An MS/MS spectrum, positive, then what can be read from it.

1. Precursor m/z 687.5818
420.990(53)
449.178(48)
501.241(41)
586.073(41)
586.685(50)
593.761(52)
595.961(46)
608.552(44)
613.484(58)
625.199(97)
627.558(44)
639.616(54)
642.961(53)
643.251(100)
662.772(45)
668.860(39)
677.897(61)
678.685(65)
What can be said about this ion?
Reads as inorganic or metal-containing ion. Confidence 0.65. Eluted at 1127 s.

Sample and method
Source: Fungi
Instrument: amaZon X
Preparation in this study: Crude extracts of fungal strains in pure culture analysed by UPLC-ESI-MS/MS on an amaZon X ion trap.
Sample: material: crude extract of pure fungal culture; setting: root endosphere isolate; method: UPLC-ESI-MS/MS, amaZon X
Title: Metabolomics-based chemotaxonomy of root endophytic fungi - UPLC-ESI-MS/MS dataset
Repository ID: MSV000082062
